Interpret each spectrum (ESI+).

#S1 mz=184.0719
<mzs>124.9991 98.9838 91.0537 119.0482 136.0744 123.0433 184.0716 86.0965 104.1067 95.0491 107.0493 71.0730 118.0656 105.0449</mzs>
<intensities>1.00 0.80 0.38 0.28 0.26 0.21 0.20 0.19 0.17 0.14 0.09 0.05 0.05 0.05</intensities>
<ion>"C2H6O4P+ (loss of C3H9N)" "H4O4P+ (loss of C5H11N)" "" "" "" "" "" "C5H12N+ (loss of H3PO4)" "C5H14NO+ choline" "" "" "" "" ""</ion>
Annotation: Likely Phosphocholine, C[N+](C)(C)CCOP(=O)([O-])O (C5H15NO4P, [M]+). A better scan would help confirm this. (p = 0.83). Observed at 17 s.
Chance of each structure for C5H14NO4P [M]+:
Phosphocholine, C[N+](C)(C)CCOP(=O)([O-])O (83%)
other (17%)

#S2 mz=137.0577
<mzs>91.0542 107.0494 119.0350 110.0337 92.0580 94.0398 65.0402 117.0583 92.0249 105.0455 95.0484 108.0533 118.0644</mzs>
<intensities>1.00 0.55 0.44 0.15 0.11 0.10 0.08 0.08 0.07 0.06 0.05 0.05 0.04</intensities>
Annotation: Small ions: 110.0337 C4H4N3O+. Observed at 21 s.

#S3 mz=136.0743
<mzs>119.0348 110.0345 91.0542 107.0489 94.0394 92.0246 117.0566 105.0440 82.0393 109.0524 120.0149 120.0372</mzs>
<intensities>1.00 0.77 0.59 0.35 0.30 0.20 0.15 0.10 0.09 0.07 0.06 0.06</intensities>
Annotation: The ion is C8H10NO+. May be an in-source fragment. Much of the strong signal is not assigned to this ion. Observed at 22 s.

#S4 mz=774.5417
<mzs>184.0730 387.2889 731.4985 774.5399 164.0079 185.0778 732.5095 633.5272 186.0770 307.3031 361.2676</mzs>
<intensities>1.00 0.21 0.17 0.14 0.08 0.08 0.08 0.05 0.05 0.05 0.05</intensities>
<ion>"" "C25H39O3+" "C41H73NaO7P+ (loss of C2H5N)" "precursor" "C2H8NNaO4P+" "" "" "" "" "" "C21H38NaO3+"</ion>
Annotation: Tentative composition C43H78NNaO7P+. Class: Glycerophospholipids. This ion alone may not settle the call. (p = 0.84). Observed at 483 s.

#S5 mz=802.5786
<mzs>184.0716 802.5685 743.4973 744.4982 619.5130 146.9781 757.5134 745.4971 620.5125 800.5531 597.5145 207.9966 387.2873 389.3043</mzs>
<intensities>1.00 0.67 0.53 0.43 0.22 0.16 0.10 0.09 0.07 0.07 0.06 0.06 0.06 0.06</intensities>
<ion>"" "precursor" "C42H73NaO7P+ (loss of C3H9N)" "C42H74NaO7P+•" "" "" "C43H75NaO7P+ (loss of C2H7N)" "" "" "" "" "C3H8NNaO6P+" "" ""</ion>
Annotation: Tentative composition C45H82NNaO7P+. (p = 0.51). Observed at 517 s.

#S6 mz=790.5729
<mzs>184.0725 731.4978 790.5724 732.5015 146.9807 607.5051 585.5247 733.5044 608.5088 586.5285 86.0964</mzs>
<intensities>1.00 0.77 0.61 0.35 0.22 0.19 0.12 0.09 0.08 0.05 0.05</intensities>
<ion>"" "C41H73NaO7P+ (loss of C3H9N)" "precursor" "" "C2H5NaO4P+" "" "" "" "" "" "C5H12N+"</ion>
Annotation: Tentative composition C44H82NNaO7P+. Class: Glycerophospholipids. (p = 0.75). Observed at 536 s.

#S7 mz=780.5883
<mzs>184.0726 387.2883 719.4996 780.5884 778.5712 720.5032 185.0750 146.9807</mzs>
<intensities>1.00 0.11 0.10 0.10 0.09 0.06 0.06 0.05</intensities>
<ion>"" "C25H39O3+" "" "precursor" "" "" "" ""</ion>
Annotation: Tentative composition C45H83NO7P+. Observed at 536 s.

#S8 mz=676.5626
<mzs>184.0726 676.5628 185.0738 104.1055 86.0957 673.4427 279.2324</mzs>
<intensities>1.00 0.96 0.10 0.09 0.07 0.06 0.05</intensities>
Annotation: Small ions: 104.1055 C5H14NO+, 86.0957 C5H12N+. Observed at 543 s.

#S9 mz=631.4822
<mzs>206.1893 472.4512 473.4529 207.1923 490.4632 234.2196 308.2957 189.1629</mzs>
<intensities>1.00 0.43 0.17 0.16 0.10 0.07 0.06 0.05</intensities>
<ion>"C14H24N+" "C32H58NO+" "" "" "C32H60NO2+" "C16H28N+" "C20H38NO+" "C14H21+"</ion>
Annotation: Probably PE-Cer 32:2;O2, C34H67N2O6P, as [M+H]+. (p = 0.82). Observed at 559 s.

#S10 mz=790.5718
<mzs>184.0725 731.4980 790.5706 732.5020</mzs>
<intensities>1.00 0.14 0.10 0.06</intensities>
<ion>"" "C41H73NaO7P+ (loss of C3H9N)" "precursor" ""</ion>
Annotation: Tentative composition C44H82NNaO7P+. Class: Glycerophospholipids. (p = 0.74). Observed at 566 s.

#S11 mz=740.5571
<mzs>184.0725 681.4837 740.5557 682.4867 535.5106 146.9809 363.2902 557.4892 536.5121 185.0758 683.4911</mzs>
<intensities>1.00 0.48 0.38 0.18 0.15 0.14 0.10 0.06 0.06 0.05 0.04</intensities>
<ion>"" "C37H71NaO7P+ (loss of C3H9N)" "precursor" "" "" "C2H5NaO4P+" "" "" "" "" ""</ion>
Annotation: Tentative composition C40H80NNaO7P+. Class: Glycerophospholipids. (p = 0.82). Observed at 572 s.

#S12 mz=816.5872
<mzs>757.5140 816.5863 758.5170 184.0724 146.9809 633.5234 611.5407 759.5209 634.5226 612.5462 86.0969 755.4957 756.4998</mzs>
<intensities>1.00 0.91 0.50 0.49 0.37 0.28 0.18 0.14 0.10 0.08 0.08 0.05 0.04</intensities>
<ion>"C43H75NaO7P+ (loss of C3H9N)" "precursor" "" "" "C2H5NaO4P+" "" "" "" "" "" "C5H12N+" "" ""</ion>
Annotation: Tentative composition C46H84NNaO7P+. Class: Glycerophospholipids. (p = 0.66). Observed at 573 s.

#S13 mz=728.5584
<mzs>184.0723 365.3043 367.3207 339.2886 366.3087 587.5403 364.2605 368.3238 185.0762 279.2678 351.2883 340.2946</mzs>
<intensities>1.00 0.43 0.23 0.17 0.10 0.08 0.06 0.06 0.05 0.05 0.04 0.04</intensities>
<ion>"" "C23H41O3+" "C23H43O3+" "C21H39O3+" "" "C39H71O3+" "" "" "" "C19H35O+" "C22H39O3+" ""</ion>
Annotation: Tentative composition C41H79NO7P+. Class: Glycerophospholipids. (p = 0.81). Observed at 581 s.

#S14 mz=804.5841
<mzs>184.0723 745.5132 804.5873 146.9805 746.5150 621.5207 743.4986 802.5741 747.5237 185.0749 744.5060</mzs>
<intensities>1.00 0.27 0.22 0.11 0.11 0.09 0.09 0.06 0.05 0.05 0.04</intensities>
<ion>"" "C42H75NaO7P+ (loss of C3H9N)" "precursor" "C2H5NaO4P+" "" "" "" "" "C42H77NaO7P+ (loss of C3H7N)" "" ""</ion>
Annotation: Tentative composition C45H84NNaO7P+. Class: Glycerophospholipids. (p = 0.81). Observed at 582 s.

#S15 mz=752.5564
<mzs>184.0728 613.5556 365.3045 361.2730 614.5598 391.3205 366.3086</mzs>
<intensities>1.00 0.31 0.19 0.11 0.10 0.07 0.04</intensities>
<ion>"" "C41H73O3+" "C23H41O3+" "C23H37O3+" "" "C25H43O3+" ""</ion>
Annotation: Ion C43H79NO7P+, likely [M+H]+ of C43H78NO7P; structure open. Class: Glycerophospholipids. (p = 0.88). Observed at 593 s.

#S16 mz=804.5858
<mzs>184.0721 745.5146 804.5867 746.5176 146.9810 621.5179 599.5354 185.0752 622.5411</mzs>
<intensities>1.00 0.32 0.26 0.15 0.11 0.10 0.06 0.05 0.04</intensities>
<ion>"" "C42H75NaO7P+ (loss of C3H9N)" "precursor" "" "C2H5NaO4P+" "" "" "" ""</ion>
Annotation: Tentative composition C45H84NNaO7P+. Class: Glycerophospholipids. (p = 0.81). Observed at 603 s.

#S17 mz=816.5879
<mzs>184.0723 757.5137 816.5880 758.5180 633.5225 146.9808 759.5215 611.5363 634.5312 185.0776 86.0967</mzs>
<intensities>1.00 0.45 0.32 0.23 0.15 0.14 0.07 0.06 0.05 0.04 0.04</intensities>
<ion>"" "C43H75NaO7P+ (loss of C3H9N)" "precursor" "C43H76NaO7P+•" "" "C2H5NaO4P+" "" "" "" "" "C5H12N+"</ion>
Annotation: Tentative composition C46H84NNaO7P+. Class: Glycerophospholipids. (p = 0.66). Observed at 605 s.

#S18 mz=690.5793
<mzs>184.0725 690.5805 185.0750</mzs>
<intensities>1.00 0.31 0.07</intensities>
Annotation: Tentative composition C39H81NO6P+. Class: Glycerophospholipids. (p = 0.61). Observed at 608 s.

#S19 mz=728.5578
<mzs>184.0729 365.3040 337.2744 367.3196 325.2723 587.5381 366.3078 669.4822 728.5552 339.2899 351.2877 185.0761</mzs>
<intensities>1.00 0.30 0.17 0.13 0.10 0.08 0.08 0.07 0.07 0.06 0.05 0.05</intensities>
<ion>"" "C23H41O3+" "C21H37O3+" "C23H43O3+" "C20H37O3+" "C39H71O3+" "" "C38H70O7P+ (loss of C3H9N)" "precursor" "C21H39O3+" "C22H39O3+" ""</ion>
Annotation: Tentative composition C41H79NO7P+. Class: Glycerophospholipids. (p = 0.81). Observed at 613 s.

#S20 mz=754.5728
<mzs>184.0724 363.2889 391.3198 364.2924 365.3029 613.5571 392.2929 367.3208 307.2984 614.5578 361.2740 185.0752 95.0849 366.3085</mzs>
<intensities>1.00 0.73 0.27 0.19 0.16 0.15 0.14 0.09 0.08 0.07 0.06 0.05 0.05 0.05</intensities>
<ion>"" "C23H39O3+" "C25H43O3+" "" "C23H41O3+" "C41H73O3+" "" "C23H43O3+" "C21H39O+" "" "C23H37O3+" "" "C7H11+" ""</ion>
Annotation: Tentative composition C43H81NO7P+. (p = 0.72). Observed at 626 s.

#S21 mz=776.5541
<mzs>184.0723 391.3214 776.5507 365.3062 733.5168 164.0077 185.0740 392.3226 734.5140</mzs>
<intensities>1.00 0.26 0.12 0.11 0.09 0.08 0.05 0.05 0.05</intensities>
<ion>"" "C25H43O3+" "precursor" "" "C43H74O7P+ (loss of C2H5N)" "" "" "" "C42H73NO7P+ (loss of C3H6)"</ion>
Annotation: Tentative composition C45H79NO7P+. A better scan would help confirm this. (p = 0.83). Observed at 628 s.

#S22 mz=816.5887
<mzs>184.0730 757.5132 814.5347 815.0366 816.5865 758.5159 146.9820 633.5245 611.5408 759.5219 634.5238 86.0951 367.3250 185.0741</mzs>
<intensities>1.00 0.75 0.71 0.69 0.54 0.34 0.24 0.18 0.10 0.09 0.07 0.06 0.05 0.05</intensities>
<ion>"" "C45H74O7P+ (loss of C3H9N)" "" "" "precursor" "" "" "" "" "" "" "C5H12N+" "" ""</ion>
Annotation: Tentative composition C48H83NO7P+. The call may need more than this one scan. (p = 0.53). Observed at 636 s.

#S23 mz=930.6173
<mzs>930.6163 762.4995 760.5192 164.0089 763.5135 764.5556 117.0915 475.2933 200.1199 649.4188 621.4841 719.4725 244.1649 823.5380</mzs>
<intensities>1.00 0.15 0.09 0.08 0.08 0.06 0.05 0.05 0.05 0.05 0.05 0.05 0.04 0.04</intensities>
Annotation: Small ions: 117.0915 C6H13O2+. Observed at 676 s.

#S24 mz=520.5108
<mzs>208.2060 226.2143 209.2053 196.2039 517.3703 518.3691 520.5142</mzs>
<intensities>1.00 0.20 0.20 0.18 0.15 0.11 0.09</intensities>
<ion>"C14H26N+" "C14H28NO+" "" "C13H26N+" "" "" ""</ion>
Annotation: Probably Cer 34:1;O2, C34H67NO3, as [M+H-H2O]+. (p = 0.77). Observed at 685 s.

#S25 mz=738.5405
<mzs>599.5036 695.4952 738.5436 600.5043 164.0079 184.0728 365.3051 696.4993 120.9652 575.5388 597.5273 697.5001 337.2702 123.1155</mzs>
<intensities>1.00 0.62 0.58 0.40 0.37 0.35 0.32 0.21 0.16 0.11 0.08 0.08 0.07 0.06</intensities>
<ion>"" "C38H73NaO7P+ (loss of C2H5N)" "precursor" "" "C2H8NNaO4P+" "" "C23H41O3+" "" "" "" "" "" "" "C9H15+"</ion>
Annotation: Tentative composition C40H78NNaO7P+. Class: Glycerophospholipids. (p = 0.85). Observed at 686 s.

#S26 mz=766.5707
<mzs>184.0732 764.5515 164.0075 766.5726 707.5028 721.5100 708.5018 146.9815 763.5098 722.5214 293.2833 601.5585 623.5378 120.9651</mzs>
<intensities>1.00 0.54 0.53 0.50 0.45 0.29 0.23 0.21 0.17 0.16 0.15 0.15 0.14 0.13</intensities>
<ion>"" "" "" "precursor" "C41H72O7P+ (loss of C3H9N)" "C42H74O7P+ (loss of C2H7N)" "C41H73O7P+•" "" "" "C42H75O7P+•" "C20H37O+" "" "" ""</ion>
Annotation: Tentative composition C44H81NO7P+. (p = 0.56). Observed at 692 s.

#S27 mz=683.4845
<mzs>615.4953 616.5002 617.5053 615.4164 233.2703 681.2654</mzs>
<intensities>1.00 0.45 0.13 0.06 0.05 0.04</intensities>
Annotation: Ranked ion formulas (unconfirmed): C46H67O2S+ (84% of fragment height). Observed at 728 s.

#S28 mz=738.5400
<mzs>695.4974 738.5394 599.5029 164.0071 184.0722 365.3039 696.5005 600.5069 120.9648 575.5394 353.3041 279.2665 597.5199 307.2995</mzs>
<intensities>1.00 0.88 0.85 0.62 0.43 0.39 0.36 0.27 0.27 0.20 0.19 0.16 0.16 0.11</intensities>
<ion>"C38H73NaO7P+ (loss of C2H5N)" "precursor" "" "C2H8NNaO4P+" "" "" "" "" "" "" "" "" "C38H70NaO3+" "C21H39O+"</ion>
Annotation: Tentative composition C40H78NNaO7P+. Class: Glycerophospholipids. (p = 0.85). Observed at 788 s.

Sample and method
Source given for the study: food metagenome
MS platform: maXis
Material: small meal worm
Extract: ethanol
Setting: food
Food type: Worm
Method: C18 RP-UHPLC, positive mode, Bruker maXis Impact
Dataset: GFOP - Food subset - Ion Identity Networking
